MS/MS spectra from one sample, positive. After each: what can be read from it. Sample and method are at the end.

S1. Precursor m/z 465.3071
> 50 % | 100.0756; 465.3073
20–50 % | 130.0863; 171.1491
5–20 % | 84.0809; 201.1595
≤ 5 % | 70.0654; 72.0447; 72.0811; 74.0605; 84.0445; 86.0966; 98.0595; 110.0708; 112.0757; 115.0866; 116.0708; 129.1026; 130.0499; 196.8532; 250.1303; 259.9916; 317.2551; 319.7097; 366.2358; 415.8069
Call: Likely formula C24H40N4O5 ([M+H]+, ion C24H41N4O5+). Estimated probability 0.75. Retention 128 s.
Annotated peaks: 465.3073 = C24H41N4O5+ (precursor); 201.1595 = C10H21N2O2+; 171.1491 = C9H19N2O+; 130.0863 = C6H12NO2+; 130.0499 = C5H8NO3+; 100.0756 = C5H10NO+; 84.0809 = C5H10N+; 70.0654 = C4H8N+
Ranked candidates for C24H40N4O5 [M+H]+: CC(=O)NCCCNCCCCN(CCCNC(=O)C(C)O)C(=O)CCc1ccc(O)cc1 (in silico) (0.11); other (0.89)

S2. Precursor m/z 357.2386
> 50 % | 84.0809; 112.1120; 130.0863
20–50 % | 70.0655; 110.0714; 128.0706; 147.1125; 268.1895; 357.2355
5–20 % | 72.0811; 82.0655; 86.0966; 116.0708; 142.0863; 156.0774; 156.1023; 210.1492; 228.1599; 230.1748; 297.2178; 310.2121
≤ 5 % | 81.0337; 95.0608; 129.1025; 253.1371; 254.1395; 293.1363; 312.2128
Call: Best ion formula, uncertain: C18H33N2O5+. Estimated probability 0.53. Retention 128 s.
Annotated peaks: 357.2355 = C18H33N2O5+ (precursor); 297.2178 = C16H29N2O3+ loss of C2H4O2; 268.1895 = C15H26NO3+ loss of C3H7NO2; 230.1748 = C12H24NO3+ loss of C6H9NO2; 228.1599 = C12H22NO3+ loss of C6H11NO2; 210.1492 = C12H20NO2+ loss of C6H13NO3; 156.1023 = C8H14NO2+; 147.1125 = C6H15N2O2+; 142.0863 = C7H12NO2+; 130.0863 = C6H12NO2+; 129.1025 = C6H13N2O+; 128.0706 = C6H10NO2+; 116.0708 = C5H10NO2+; 112.1120 = C7H14N+; 86.0966 = C5H12N+; 84.0809 = C5H10N+; 82.0655 = C5H8N+; 81.0337 = C5H5O+; 72.0811 = C4H10N+; 70.0655 = C4H8N+

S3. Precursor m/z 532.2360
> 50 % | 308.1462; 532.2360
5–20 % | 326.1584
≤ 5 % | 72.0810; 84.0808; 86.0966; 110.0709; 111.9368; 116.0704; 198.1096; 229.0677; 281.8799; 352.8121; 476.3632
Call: Small ions: 116.0704 C5H10NO2+, 84.0808 C5H10N+. Formula candidates: C22H39NNaO12+ (score 0.34, explains 78%). Retention 125 s.

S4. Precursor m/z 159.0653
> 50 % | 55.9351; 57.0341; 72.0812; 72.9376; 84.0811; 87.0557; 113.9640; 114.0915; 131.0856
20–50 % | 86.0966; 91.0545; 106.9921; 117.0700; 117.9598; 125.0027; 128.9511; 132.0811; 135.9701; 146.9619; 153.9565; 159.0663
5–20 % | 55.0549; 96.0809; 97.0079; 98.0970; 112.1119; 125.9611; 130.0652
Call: Small ions: 96.0809 C6H10N+, 91.0545 C7H7+, 87.0557 C3H7N2O+, 57.0341 C3H5O+, 55.0549 C4H7+. Commonly read as 91.0545 (benzyl or tropylium), though other structures fit. Retention 127 s.

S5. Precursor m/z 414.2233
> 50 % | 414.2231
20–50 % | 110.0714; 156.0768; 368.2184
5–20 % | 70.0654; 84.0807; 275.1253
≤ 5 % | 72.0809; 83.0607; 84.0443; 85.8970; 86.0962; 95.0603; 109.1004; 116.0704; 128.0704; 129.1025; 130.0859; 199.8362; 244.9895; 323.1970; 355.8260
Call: Likely formula C19H31N3O7 ([M+H]+, ion C19H32N3O7+). This scan alone may not settle the call. Estimated probability 0.77. Retention 126 s.
Annotated peaks: 414.2231 = C19H32N3O7+ (precursor); 368.2184 = C18H30N3O5+ loss of CH2O2; 323.1970 = C17H27N2O4+ loss of C2H5NO3; 156.0768 = C6H10N3O2+; 130.0859 = C6H12NO2+; 129.1025 = C6H13N2O+; 128.0704 = C6H10NO2+; 116.0704 = C5H10NO2+; 110.0714 = C5H8N3+; 109.1004 = C8H13+; 95.0603 = C5H7N2+; 86.0962 = C5H12N+; 84.0807 = C5H10N+; 84.0443 = C4H6NO+; 72.0809 = C4H10N+; 70.0654 = C4H8N+

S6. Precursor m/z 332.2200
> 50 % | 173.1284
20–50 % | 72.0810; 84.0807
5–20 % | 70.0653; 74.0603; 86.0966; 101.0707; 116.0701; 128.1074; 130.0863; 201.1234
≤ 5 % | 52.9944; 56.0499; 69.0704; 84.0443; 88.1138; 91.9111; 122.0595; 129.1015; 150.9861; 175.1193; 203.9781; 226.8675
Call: Likely formula C15H29N3O5 ([M+H]+, ion C15H30N3O5+). Estimated probability 0.93. Retention 127 s.
Annotated peaks: 201.1234 = C9H17N2O3+ loss of C6H13NO2; 173.1284 = C8H17N2O2+ loss of C7H13NO3; 130.0863 = C6H12NO2+; 129.1015 = C6H13N2O+; 128.1074 = C7H14NO+; 122.0595 = C7H8NO+; 116.0701 = C5H10NO2+; 101.0707 = C4H9N2O+; 86.0966 = C5H12N+; 84.0807 = C5H10N+; 84.0443 = C4H6NO+; 74.0603 = C3H8NO+; 72.0810 = C4H10N+; 70.0653 = C4H8N+
Ranked candidates for C15H29N3O5 [M+H]+: Thr-Val-Leu, CC(C)CC(NC(=O)C(NC(=O)C(N)C(C)O)C(C)C)C(=O)O (0.20); Thr-Val-Ile, CCC(C)C(NC(=O)C(NC(=O)C(N)C(C)O)C(C)C)C(=O)O (0.14); other (0.66)

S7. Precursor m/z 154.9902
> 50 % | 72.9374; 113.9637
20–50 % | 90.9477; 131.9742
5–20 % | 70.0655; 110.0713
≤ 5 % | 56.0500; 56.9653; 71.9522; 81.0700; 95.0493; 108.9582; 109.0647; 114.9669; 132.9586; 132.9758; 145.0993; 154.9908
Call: Likely inorganic or metal-containing ion. Estimated probability 0.80. Retention 129 s.

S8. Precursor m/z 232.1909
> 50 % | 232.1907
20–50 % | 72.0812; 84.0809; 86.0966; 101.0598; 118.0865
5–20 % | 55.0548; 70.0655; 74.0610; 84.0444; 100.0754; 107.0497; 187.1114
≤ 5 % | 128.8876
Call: The ion is C12H26NO3+. This scan alone may not settle the call. Estimated probability 0.95. Retention 126 s.
Annotated peaks: 232.1907 = C12H26NO3+ (precursor); 118.0865 = C5H12NO2+ loss of C7H14O; 107.0497 = C7H7O+ loss of C5H19NO2; 101.0598 = C5H9O2+ loss of C7H17NO; 100.0754 = C5H10NO+ loss of C7H16O2; 86.0966 = C5H12N+ loss of C7H14O3; 84.0809 = C5H10N+ loss of C7H16O3; 84.0444 = C4H6NO+ loss of C8H20O2; 74.0610 = C3H8NO+ loss of C9H18O2; 72.0812 = C4H10N+ loss of C8H16O3; 70.0655 = C4H8N+ loss of C8H18O3; 55.0548 = C4H7+ loss of C8H19NO3

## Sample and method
Organism or sample type: Mus musculus
MS platform: Q Exactive
Sleep: sleep deprivation
Extract: methanol-water (1:1)
Time: post stress
Method: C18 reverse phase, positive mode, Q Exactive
Strain: C57BL/6N
Latitude and longitude as deposited: 42.06 N, 87.67 W
Treatment: BBS (control)
Material: stool
Study: ONR Primary - Stool
